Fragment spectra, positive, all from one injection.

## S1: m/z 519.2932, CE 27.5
# large (>15%)
519.293 [C27H44NaO8+ (precursor)]
# small (<15%)
291.157 [C15H24NaO4+]; 251.126 [C12H20NaO4+]; 235.131 [C12H20NaO3+]; 81.071 [C6H9+]; 307.152 [C15H24NaO5+]; 67.055 [C5H7+]; 93.070 [C7H9+]; 79.055 [C6H7+]; 107.086 [C8H11+]
ID: C27H44NaO8+; most likely C27H44O8 as [M+Na]+. No structure assigned. Estimated probability 0.76.

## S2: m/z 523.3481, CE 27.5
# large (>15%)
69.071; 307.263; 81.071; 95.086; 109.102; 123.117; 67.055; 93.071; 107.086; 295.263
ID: Fragments with one fitting formula: 123.117 C9H15+, 107.086 C8H11+, 95.086 C7H11+.

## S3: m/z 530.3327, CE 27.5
# large (>15%)
67.055 [C5H7+]; 81.071 [C6H9+]; 269.175 [C15H25O4+]; 229.143 [C12H21O4+]; 93.070 [C7H9+]; 79.055 [C6H7+]; 109.102 [C8H13+]; 55.055 [C4H7+]; 91.055 [C7H7+]; 107.086 [C8H11+]
ID: C27H48NO9+; most likely C27H44O9 as [M+NH4]+. No structure assigned. Estimated probability 0.81.

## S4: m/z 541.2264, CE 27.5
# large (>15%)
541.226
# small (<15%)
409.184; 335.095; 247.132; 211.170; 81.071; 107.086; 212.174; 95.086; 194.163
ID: Precursor loses C5H8O4 to 409.184. Fragments with one fitting formula: 95.086 C7H11+.

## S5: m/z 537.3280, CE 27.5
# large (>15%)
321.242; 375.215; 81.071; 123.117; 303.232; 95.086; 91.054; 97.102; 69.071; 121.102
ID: Fragments with one fitting formula: 123.117 C9H15+, 121.102 C9H13+, 97.102 C7H13+, 95.086 C7H11+, 91.054 C7H7+. Possible markers: 91.054 (benzyl or tropylium).

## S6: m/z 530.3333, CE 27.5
# large (>15%)
81.071 [C6H9+]; 67.055 [C5H7+]; 437.289 [C25H41O6+ loss of C2H7NO3]; 93.070 [C7H9+]; 269.174 [C15H25O4+]; 463.306; 79.055 [C6H7+]; 107.086 [C8H11+]; 91.055 [C7H7+]; 495.336
ID: C27H48NO9+; most likely C27H44O9 as [M+NH4]+. No structure assigned. Estimated probability 0.79.

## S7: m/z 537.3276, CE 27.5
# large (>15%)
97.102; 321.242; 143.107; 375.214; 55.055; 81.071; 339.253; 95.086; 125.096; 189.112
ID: Fragments with one fitting formula: 143.107 C8H15O2+, 125.096 C8H13O+, 97.102 C7H13+, 95.086 C7H11+.

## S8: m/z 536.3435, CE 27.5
# large (>15%)
321.242; 97.102 [C7H13+]; 339.253 [C20H35O4+]; 81.071 [C6H9+]; 55.055 [C4H7+]; 123.117 [C9H15+]; 95.086 [C7H11+]; 303.232; 143.107 [C8H15O2+]; 69.071 [C5H9+]
ID: C26H50NO10+; most likely C26H46O10 as [M+NH4]+. No structure assigned. Estimated probability 0.81.

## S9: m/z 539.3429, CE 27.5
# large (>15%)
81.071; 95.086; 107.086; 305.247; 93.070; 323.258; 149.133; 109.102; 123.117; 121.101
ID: Fragments with one fitting formula: 149.133 C11H17+, 123.117 C9H15+, 121.101 C9H13+, 109.102 C8H13+, 107.086 C8H11+, 95.086 C7H11+, 93.070 C7H9+.

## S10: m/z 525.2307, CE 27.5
# large (>15%)
525.230 [C24H38NaO11+ (precursor)]
# small (<15%)
335.095 [C11H20NaO10+]; 393.188 [C19H30NaO7+]; 333.080 [C11H18NaO10+]; 203.054 [C6H12NaO6+]; 231.136 [C13H20NaO2+]
ID: C24H38NaO11+; most likely C24H38O11 as [M+Na]+. No structure assigned. Estimated probability 0.81.
Candidates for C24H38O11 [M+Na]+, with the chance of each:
CC1=C(C=CC(C)OC2OC(COC3OCC(O)C(O)C3O)C(O)C(O)C2O)C(C)(C)CC(=O)C1: 0.15
CC1=CC(=O)CC(C)(C)C1C=CC(C)OC1OC(COC2OC(CO)C(O)C2O)C(O)C(O)C1O: 0.04
CC(=O)C=CC1=C(C)CC(OC2OC(COC3OCC(O)(CO)C3O)C(O)C(O)C2O)CC1(C)C: 0.03
something else: 0.78

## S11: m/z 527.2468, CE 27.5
# large (>15%)
527.246 [C24H40NaO11+ (precursor)]
# small (<15%)
395.204 [C19H32NaO7+]; 335.096 [C11H20NaO10+]
ID: The ion is C24H40NaO11+. Estimated probability 0.97.

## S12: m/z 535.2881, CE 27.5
# large (>15%)
535.288 [C27H44NaO9+ (precursor)]
# small (<15%)
291.156 [C15H24NaO4+]; 235.130 [C12H20NaO3+]; 363.177 [C18H28NaO6+]; 139.037 [C5H8NaO3+]; 223.132; 350.170 [C17H27NaO6+•]; 211.058 [C8H12NaO5+]; 267.121 [C12H20NaO5+]; 299.062
ID: Ion formula probably C27H44NaO9+. Estimated probability 0.67.

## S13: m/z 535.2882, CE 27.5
# large (>15%)
535.287 [C27H44NaO9+ (precursor)]
# small (<15%)
235.131 [C12H20NaO3+]; 363.178 [C18H28NaO6+]; 489.283 [C26H42NaO7+ loss of CH2O2]; 211.057 [C8H12NaO5+]; 223.130 [C11H20NaO3+]; 139.037 [C5H8NaO3+]; 307.151 [C15H24NaO5+]; 350.170 [C17H27NaO6+•]; 434.263 [C23H39NaO6+•]
ID: Ion formula probably C27H44NaO9+. Estimated probability 0.67.

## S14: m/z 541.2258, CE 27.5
# large (>15%)
541.225 [C24H38NaO12+ (precursor)]
# small (<15%)
409.183 [C19H30NaO8+]; 335.095 [C11H20NaO10+]; 317.084 [C11H18NaO9+]; 153.018 [C7H5O4+]; 275.072
ID: C24H38NaO12+; most likely C24H38O12 as [M+Na]+. No structure assigned. Estimated probability 0.83.
Candidates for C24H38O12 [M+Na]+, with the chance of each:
CC(=O)C=CC1=C(C)C(OC2OC(C(O)CO)C(O)C2OC2OCC(O)(CO)C2O)C(O)CC1(C)C: 0.40
CC(=O)C=CC12OC1(C)CC(OC1OC(COC3OCC(O)(CO)C3O)C(O)C(O)C1O)CC2(C)C: 0.07
something else: 0.53

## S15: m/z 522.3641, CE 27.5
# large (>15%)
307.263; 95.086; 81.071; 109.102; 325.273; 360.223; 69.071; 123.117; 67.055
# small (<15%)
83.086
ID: Fragments with one fitting formula: 123.117 C9H15+, 109.102 C8H13+, 95.086 C7H11+.

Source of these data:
Study organism: Bergenia purpurascens
Acquired on: Q Exactive
Title: Reference metabolome of Bergenia purpurascens, several tissues, redundant spectra removed
